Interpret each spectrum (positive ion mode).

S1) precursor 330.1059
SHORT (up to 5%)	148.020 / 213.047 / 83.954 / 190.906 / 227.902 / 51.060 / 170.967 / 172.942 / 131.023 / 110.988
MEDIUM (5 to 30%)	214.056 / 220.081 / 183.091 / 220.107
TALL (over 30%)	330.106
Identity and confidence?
Ion formula probably C20H16N3S+. This scan alone may not settle the call. Retention 270 s.

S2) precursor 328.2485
MEDIUM (5 to 30%)	57.071 [C4H9+] / 224.871 / 103.106 / 207.790 / 89.901
TALL (over 30%)	74.097 [C4H12N+]
Best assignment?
Ion formula probably C18H34NO4+. Retention 273 s.

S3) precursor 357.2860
SHORT (up to 5%)	254.249 [C16H32NO+ loss of C2H5N3O2]
MEDIUM (5 to 30%)	116.071 [C5H10NO2+] / 298.237 / 112.087 [C5H10N3+] / 340.259 [C18H34N3O3+ loss of NH3] / 115.087 [C5H11N2O+] / 60.056 / 224.877 / 72.081 [C4H10N+] / 80.097
TALL (over 30%)	357.286 [C18H37N4O3+ (precursor)] / 158.092 [C6H12N3O2+ loss of C12H25NO] / 70.066 [C4H8N+] / 175.119 [C6H15N4O2+ loss of C12H22O]
What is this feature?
[M+H]+ of C18H36N4O3; a weak lead is Arg-C12:0, CCCCCCCCCCCC(=O)NC(CCCNC(=N)N)C(=O)O or something close to it. Likely class: Carboxylic acids and derivatives. Retention 278 s.
Ranked candidates for C18H36N4O3 [M+H]+: Arg-C12:0, CCCCCCCCCCCC(=O)NC(CCCNC(=N)N)C(=O)O (0.66); none of these (0.34)

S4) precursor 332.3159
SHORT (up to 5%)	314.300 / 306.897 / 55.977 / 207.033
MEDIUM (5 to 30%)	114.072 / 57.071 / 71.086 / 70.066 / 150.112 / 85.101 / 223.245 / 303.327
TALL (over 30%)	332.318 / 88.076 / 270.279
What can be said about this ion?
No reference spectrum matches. No confident formula. Low-mass fragments fit 150.112 C6H16NO3+, 88.076 C4H10NO+, 85.101 C6H13+, 70.066 C4H8N+. Possible markers: 70.066 (proline immonium). Retention 300 s.

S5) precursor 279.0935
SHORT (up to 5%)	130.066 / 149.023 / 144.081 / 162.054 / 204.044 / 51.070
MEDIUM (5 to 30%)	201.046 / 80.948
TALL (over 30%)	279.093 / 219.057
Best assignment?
Ion formula probably C18H16OP+. Retention 271 s.

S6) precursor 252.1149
SHORT (up to 5%)	196.051 / 235.157 / 161.122
MEDIUM (5 to 30%)	153.046 [C9H10Cl+ loss of C5H9NO] / 193.078 [C12H14Cl+ loss of C2H5NO] / 151.031 [C9H8Cl+ loss of C5H11NO] / 69.071 [C5H9+ loss of C9H10ClNO] / 183.043 / 195.093 [C12H16Cl+ loss of C2H3NO]
TALL (over 30%)	58.029 [C2H4NO+ loss of C12H15Cl] / 252.115 [C14H19ClNO+ (precursor)] / 125.015 [C7H6Cl+ loss of C7H13NO] / 139.031 [C8H8Cl+ loss of C6H11NO] / 154.042 [C8H9ClN+ loss of C6H10O]
What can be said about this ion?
Likely formula C14H18ClNO ([M+H]+, ion C14H19ClNO+). Likely class: Benzene and substituted derivatives. Retention 304 s.

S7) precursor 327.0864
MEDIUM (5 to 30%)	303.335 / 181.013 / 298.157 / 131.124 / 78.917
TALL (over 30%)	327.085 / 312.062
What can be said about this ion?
Ion formula C18H15O6+; adduct and structure open. Retention 292 s.

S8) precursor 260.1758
SHORT (up to 5%)	124.340 / 114.434 / 74.287 / 79.240
MEDIUM (5 to 30%)	91.054 [C7H7+ loss of C8H15N3O] / 219.504 / 260.174 [C15H22N3O+ (precursor)]
TALL (over 30%)	70.041
Identity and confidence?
Likely formula C15H21N3O ([M+H]+, ion C15H22N3O+). Likely class: Benzene and substituted derivatives. Retention 277 s.

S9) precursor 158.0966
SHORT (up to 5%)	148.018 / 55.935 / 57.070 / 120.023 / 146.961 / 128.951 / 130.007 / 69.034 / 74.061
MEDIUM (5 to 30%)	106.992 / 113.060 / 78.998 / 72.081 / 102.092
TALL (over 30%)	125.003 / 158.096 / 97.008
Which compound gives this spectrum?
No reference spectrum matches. No confident formula. Retention 283 s.

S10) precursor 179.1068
MEDIUM (5 to 30%)	123.044 [C7H7O2+ loss of C4H8] / 174.985 / 151.889 / 53.026
TALL (over 30%)	179.106 [C11H15O2+ (precursor)] / 57.071 [C4H9+ loss of C7H6O2]
Which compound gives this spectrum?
Likely formula C11H14O2 ([M+H]+, ion C11H15O2+). Retention 281 s.
Ranked candidates for C11H14O2 [M+H]+: Isobutyl benzoate, CC(C)COC(=O)c1ccccc1 (0.16); 4-tert-Butylbenzoic acid, CC(C)(C)c1ccc(C(=O)O)cc1 (0.07); none of these (0.77)

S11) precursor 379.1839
SHORT (up to 5%)	173.107 [C11H13N2+] / 275.121 / 222.047 / 79.055 / 173.045 / 102.056
MEDIUM (5 to 30%)	227.118 [C14H15N2O+ loss of C9H12S] / 217.097
TALL (over 30%)	105.070 [C8H9+] / 379.183 [C23H27N2OS+ (precursor)]
Annotation?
Likely formula C23H26N2OS ([M+H]+, ion C23H27N2OS+). Retention 274 s.

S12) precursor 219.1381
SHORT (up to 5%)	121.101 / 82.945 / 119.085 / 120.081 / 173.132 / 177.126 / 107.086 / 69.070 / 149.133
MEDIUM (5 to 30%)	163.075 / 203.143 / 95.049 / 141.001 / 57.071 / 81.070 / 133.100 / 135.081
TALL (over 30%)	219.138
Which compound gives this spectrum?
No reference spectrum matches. Ranked ion formulas (unconfirmed): C14H19O2+ 0.83. If C14H19O2+: main product ions: 173.132 C13H17+, 163.075 C10H11O2+, 149.133 C11H17+, 135.081 C9H11O+, 133.100 C10H13+, 121.101 C9H13+, 119.085 C9H11+, 107.086 C8H11+, 95.049 C6H7O+, 81.070 C6H9+, 69.070 C5H9+, 57.071 C4H9+. Mass differences fit CH2O2 to 173.132, C4H8 to 163.075. Retention 284 s.

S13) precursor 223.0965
SHORT (up to 5%)	59.217 / 155.716 / 57.384
MEDIUM (5 to 30%)	177.055 [C10H9O3+ loss of C2H6O] / 88.672 / 129.649 / 79.494
TALL (over 30%)	149.023 [C8H5O3+ loss of C4H10O]
Which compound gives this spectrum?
[M+H]+ of C12H14O4: Diethyl phthalate, CCOC(=O)c1ccccc1C(=O)OCC. Likely class: Benzene and substituted derivatives. Retention 286 s.
Ranked candidates for C12H14O4 [M+H]+: Diethyl phthalate, CCOC(=O)c1ccccc1C(=O)OCC (0.94); none of these (0.06)

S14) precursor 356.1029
SHORT (up to 5%)	74.097 / 229.060 [C12H9N2O3+ loss of C9H5N] / 224.884 / 303.322 / 183.055 / 262.159 / 89.897 / 68.014
MEDIUM (5 to 30%)	282.103 [C19H12N3+ loss of C2H2O3] / 204.064 / 205.066
TALL (over 30%)	310.097 [C20H12N3O+ loss of CH2O2] / 356.103 [C21H14N3O3+ (precursor)] / 328.108 [C20H14N3O2+ loss of CO]
Best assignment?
[M+H]+ of C21H13N3O3, probably Pityriacitrin B, O=C(O)c1cc2c([nH]c3ccccc32)c(C(=O)c2c[nH]c3ccccc23)n1. Likely class: Harmala alkaloids. Retention 319 s.
Ranked candidates for C21H13N3O3 [M+H]+: Pityriacitrin B, O=C(O)c1cc2c([nH]c3ccccc32)c(C(=O)c2c[nH]c3ccccc23)n1 (0.72); none of these (0.28)

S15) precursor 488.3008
SHORT (up to 5%)	303.332 / 80.948 / 133.065 / 69.034 / 435.894 / 107.086
MEDIUM (5 to 30%)	57.071 [C4H9+] / 135.080 [C9H11O+]
TALL (over 30%)	74.097 [C4H12N+] / 119.086 [C9H11+]
Identity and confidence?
Ion formula probably C28H42NO6+. This scan alone may not settle the call. Retention 324 s.

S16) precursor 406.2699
SHORT (up to 5%)	85.102 [C6H13+] / 57.071 / 224.904 / 68.099 / 155.890
MEDIUM (5 to 30%)	74.097 [C4H12N+] / 333.181 [C18H25N2O4+ loss of C4H11N]
TALL (over 30%)	165.055 [C9H9O3+]
What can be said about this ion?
Ion formula probably C22H36N3O4+. Retention 321 s.

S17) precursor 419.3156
MEDIUM (5 to 30%)	221.202 / 289.144 / 144.141 / 228.876 / 159.800
TALL (over 30%)	71.086 [C5H11+] / 149.023 [C8H5O3+] / 57.071 [C4H9+] / 85.102 [C6H13+]
Best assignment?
Likely formula C26H42O4 ([M+H]+, ion C26H43O4+). Likely class: Benzene and substituted derivatives. Retention 323 s.
Ranked candidates for C26H42O4 [M+H]+: Diisononyl phthalate, CC(C)CCCCCCOC(=O)c1ccccc1C(=O)OCCCCCCC(C)C (0.30); Bis(3,5,5-trimethylhexyl) phthalate, CC(CCOC(=O)c1ccccc1C(=O)OCCC(C)CC(C)(C)C)CC(C)(C)C (0.05); bis(2,4-dimethylheptyl) benzene-1,2-dicarboxylate, CCCC(C)CC(C)COC(=O)c1ccccc1C(=O)OCC(C)CC(C)CCC (0.03); none of these (0.62)

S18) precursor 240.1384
MEDIUM (5 to 30%)	91.055 [C7H7+ benzyl/tropylium] / 70.066 [C4H8N+ loss of C12H10O] / 240.138 [C16H18NO+ (precursor)]
TALL (over 30%)	105.070 [C8H9+ loss of C8H9NO] / 122.097 [C8H12N+ loss of C8H6O]
Identity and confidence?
[M+H]+ of C16H17NO, probably 2-phenyl-N-(2-phenylethyl)acetamide, O=C(Cc1ccccc1)NCCc1ccccc1. Likely class: Benzene and substituted derivatives. Retention 272 s.
Ranked candidates for C16H17NO [M+H]+: 2-phenyl-N-(2-phenylethyl)acetamide, O=C(Cc1ccccc1)NCCc1ccccc1 (0.72); none of these (0.28)

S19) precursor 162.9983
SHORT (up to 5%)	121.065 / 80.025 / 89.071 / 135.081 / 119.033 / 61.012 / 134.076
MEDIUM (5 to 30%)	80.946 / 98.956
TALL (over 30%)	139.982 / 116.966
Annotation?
Reads as inorganic or metal-containing ion. Retention 276 s.

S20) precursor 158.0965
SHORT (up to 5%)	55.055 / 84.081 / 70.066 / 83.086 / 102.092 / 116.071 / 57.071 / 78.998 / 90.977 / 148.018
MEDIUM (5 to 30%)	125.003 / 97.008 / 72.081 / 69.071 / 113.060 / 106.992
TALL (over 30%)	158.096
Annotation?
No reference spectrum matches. No confident formula. Retention 323 s.

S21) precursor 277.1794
MEDIUM (5 to 30%)	57.071 [C4H9+] / 179.106 [C11H15O2+ loss of C6H10O] / 235.144 / 136.124 / 214.891 / 96.997
TALL (over 30%)	235.169 [C15H23O2+ loss of C2H2O] / 277.179 [C17H25O3+ (precursor)]
Best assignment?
[M+H]+ of C17H24O3; a weak lead is (2,6-ditert-butyl-4-formylphenyl) acetate, CC(=O)Oc1c(C(C)(C)C)cc(C=O)cc1C(C)(C)C or something close to it. Retention 292 s.
Ranked candidates for C17H24O3 [M+H]+: (2,6-ditert-butyl-4-formylphenyl) acetate, CC(=O)Oc1c(C(C)(C)C)cc(C=O)cc1C(C)(C)C (0.21); (2,4-ditert-butyl-6-formylphenyl) acetate, CC(=O)Oc1c(C=O)cc(C(C)(C)C)cc1C(C)(C)C (0.05); (3,6-ditert-butyl-2-formylphenyl) acetate, CC(=O)Oc1c(C(C)(C)C)ccc(C(C)(C)C)c1C=O (0.03); CC(=O)OC=C1C=C(C(C)(C)C)C(=O)C(C(C)(C)C)=C1 (0.03); none of these (0.68)

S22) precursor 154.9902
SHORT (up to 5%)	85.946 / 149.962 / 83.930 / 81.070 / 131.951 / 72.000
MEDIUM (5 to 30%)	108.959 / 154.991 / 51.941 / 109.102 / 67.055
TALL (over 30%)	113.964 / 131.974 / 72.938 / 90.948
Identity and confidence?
Reads as inorganic or metal-containing ion. Retention 309 s.

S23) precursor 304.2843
SHORT (up to 5%)	71.086 [C5H11+] / 286.275 [C17H36NO2+ loss of H2O] / 60.045 [C2H6NO+] / 224.886 / 223.903
MEDIUM (5 to 30%)	88.076 [C4H10NO+] / 74.061 [C3H8NO+] / 122.081 [C4H12NO3+ loss of C13H26] / 56.050 [C3H6N+] / 57.070 [C4H9+] / 58.066 [C3H8N+] / 118.086 [C5H12NO2+ loss of C12H26O] / 85.102 [C6H13+]
TALL (over 30%)	304.284 [C17H38NO3+ (precursor)] / 256.263 [C16H34NO+ loss of CH4O2]
Best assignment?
[M+H]+ of C17H37NO3; a weak lead is N,N-bis(2-hydroxyethyl)tridecan-1-amine oxide, CCCCCCCCCCCCC[N+]([O-])(CCO)CCO or something close to it. Likely class: Organonitrogen compounds. Retention 309 s.
Ranked candidates for C17H37NO3 [M+H]+: N,N-bis(2-hydroxyethyl)tridecan-1-amine oxide, CCCCCCCCCCCCC[N+]([O-])(CCO)CCO (0.56); none of these (0.44)

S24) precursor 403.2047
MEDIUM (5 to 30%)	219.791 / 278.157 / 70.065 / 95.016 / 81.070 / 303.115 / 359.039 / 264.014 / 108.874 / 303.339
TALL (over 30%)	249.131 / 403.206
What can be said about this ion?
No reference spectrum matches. Ranked ion formulas (unconfirmed): C22H31N2O3S+ 0.59. Top candidate: [M+H]+ of C22H30N2O3S. If C22H31N2O3S+: fragment formulas: 278.157 C16H24NOS+, 249.131 C15H21OS+, 95.016 C2H7O2S+, 81.070 C6H9+, 70.065 C4H8N+. Retention 272 s.

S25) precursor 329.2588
SHORT (up to 5%)	230.098 / 224.884
MEDIUM (5 to 30%)	224.864
TALL (over 30%)	329.259 [C21H33N2O+ (precursor)] / 209.201 [C13H25N2+ loss of C8H8O] / 121.065 [C8H9O+]
What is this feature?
Likely formula C21H32N2O ([M+H]+, ion C21H33N2O+). Retention 287 s.

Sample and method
Sample origin: Escherichia coli
Instrument: Q Exactive HF
Preparation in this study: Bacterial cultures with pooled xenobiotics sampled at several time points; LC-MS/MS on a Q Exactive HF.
Method: Q Exactive HF
Time: time point 7
Study: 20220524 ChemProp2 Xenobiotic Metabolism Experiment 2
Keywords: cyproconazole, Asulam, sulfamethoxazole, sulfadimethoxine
